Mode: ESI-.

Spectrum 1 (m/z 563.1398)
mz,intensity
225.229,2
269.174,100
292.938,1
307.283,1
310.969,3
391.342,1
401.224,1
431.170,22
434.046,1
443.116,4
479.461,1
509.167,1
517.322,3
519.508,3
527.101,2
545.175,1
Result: Tentative composition C26H27O14-. A better scan would help confirm this. The spectrum may be mixed. Eluted at 92.3 min. Energy setting: 35.

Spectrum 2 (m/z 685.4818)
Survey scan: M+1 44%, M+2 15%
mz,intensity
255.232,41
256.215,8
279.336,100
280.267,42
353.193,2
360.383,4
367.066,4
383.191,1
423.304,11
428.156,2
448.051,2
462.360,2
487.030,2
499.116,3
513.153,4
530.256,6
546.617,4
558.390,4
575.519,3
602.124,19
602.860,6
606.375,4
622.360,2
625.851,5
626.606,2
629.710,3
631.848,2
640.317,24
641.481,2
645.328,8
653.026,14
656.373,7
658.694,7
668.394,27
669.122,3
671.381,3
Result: Tentative composition C38H70O8P-. A better scan would help confirm this. Some main peaks are unassigned, so the spectrum may be mixed. Eluted at 92.3 min. Energy setting: 35.

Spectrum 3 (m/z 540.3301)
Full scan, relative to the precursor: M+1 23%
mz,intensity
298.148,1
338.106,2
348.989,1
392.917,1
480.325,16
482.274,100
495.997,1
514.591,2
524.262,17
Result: Tentative composition C25H51NO9P-. A better scan would help confirm this. Some main peaks are unassigned, so the spectrum may be mixed. Eluted at 92.9 min. Energy setting: 35.

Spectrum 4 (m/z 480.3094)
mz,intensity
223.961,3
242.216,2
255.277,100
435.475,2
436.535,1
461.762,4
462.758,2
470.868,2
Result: Tentative composition C23H47NO7P-. A better scan would help confirm this. Some main peaks are unassigned, so the spectrum may be mixed. The spectrum may be mixed. Eluted at 92.9 min. Energy setting: 35.

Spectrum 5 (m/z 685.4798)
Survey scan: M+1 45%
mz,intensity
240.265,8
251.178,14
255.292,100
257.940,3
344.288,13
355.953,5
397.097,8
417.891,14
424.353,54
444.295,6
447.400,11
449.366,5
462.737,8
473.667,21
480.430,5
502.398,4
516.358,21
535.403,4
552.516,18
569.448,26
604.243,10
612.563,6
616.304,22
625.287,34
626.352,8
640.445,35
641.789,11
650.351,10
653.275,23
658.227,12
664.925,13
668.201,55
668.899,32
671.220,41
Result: Tentative composition C38H70O8P-. A better scan would help confirm this. Some main peaks are unassigned, so the spectrum may be mixed. Eluted at 92.4 min. Energy setting: 35.

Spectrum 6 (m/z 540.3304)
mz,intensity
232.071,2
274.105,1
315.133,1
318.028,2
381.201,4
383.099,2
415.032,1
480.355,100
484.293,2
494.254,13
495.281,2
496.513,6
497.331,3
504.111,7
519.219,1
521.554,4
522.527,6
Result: Composition C25H51NO9P-; not identified further. Eluted at 92.4 min. Energy setting: 35.

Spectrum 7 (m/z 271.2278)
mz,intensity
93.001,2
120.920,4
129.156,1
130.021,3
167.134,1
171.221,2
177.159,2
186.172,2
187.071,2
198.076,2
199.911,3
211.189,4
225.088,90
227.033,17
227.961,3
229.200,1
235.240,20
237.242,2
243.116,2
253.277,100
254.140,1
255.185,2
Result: Tentative composition C16H31O3-. A better scan would help confirm this. Some main peaks are unassigned, so the spectrum may be mixed. Eluted at 92.3 min. Energy setting: 35.

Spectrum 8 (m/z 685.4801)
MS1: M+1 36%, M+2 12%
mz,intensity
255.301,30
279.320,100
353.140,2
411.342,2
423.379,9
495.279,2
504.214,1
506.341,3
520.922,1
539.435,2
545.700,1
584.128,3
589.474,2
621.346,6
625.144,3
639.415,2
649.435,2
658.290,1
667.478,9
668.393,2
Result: Composition C38H70O8P-; not identified further. A better scan would help confirm this. Some main peaks are unassigned, so the spectrum may be mixed. Eluted at 93.2 min. Energy setting: 35.

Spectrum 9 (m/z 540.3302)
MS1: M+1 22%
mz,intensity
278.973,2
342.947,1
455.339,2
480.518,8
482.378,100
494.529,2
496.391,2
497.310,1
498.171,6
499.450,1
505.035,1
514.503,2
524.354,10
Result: Tentative composition C25H51NO9P-. Some main peaks are unassigned, so the spectrum may be mixed. Eluted at 92.8 min. Energy setting: 35.

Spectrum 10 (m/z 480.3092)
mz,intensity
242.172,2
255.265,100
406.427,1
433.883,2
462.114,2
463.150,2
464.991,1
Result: Tentative composition C23H47NO7P-. A better scan would help confirm this. Some main peaks are unassigned, so the spectrum may be mixed. The spectrum may be mixed. Eluted at 92.9 min. Energy setting: 35.

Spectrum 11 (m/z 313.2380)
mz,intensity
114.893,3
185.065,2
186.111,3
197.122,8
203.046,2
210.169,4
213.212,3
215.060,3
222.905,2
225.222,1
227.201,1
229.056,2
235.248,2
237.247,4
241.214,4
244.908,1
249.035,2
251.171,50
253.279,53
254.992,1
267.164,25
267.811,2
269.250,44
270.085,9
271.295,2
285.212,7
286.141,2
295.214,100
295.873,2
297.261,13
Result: Tentative composition C18H33O4-. Some main peaks are unassigned, so the spectrum may be mixed. Eluted at 92.3 min. Energy setting: 35.

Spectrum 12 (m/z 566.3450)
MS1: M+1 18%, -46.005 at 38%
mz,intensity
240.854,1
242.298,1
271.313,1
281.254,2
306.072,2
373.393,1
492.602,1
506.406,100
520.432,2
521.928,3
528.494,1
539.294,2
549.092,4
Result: Tentative composition C27H53NO9P-. A better scan would help confirm this. Some main peaks are unassigned, so the spectrum may be mixed. Eluted at 93.3 min. Energy setting: 35.

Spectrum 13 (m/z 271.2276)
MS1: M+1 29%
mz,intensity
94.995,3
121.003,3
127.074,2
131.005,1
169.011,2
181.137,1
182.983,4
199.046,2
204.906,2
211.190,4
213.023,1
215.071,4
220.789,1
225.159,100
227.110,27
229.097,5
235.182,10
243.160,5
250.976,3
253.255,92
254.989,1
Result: Tentative composition C16H31O3-. A better scan would help confirm this. Some main peaks are unassigned, so the spectrum may be mixed. Eluted at 92.9 min. Energy setting: 35.

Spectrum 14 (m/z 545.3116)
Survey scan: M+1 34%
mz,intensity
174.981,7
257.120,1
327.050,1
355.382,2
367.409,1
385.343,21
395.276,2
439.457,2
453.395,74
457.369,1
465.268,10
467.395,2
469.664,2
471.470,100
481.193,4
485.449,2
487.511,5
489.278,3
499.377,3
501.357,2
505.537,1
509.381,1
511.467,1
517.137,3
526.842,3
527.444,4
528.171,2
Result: Tentative composition C31H45O8-. Some main peaks are unassigned, so the spectrum may be mixed. Eluted at 92.3 min. Energy setting: 35.

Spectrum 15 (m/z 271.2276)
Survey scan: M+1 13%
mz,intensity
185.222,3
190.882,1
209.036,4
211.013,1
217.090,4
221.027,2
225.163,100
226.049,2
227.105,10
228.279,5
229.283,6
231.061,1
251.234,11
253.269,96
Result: Tentative composition C16H31O3-. Some main peaks are unassigned, so the spectrum may be mixed. Eluted at 92.9 min. Energy setting: 35.

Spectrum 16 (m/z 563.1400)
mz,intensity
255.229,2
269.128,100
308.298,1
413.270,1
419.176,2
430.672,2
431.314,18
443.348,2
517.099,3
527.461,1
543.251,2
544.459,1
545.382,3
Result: Tentative composition C26H27O14-. A better scan would help confirm this. Some main peaks are unassigned, so the spectrum may be mixed. The spectrum may be mixed. Eluted at 92.3 min. Energy setting: 35.

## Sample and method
Listed for the study as a whole: Petroselinum crispum, blank sample
Acquired on: LTQ-FT (Thermo Fisher Scientific)
Run details: organism: Petroselinum crispum; cultivar: Paramount; treatment: cultivation shelf grown
Dataset: LC-MS analysis of parsley
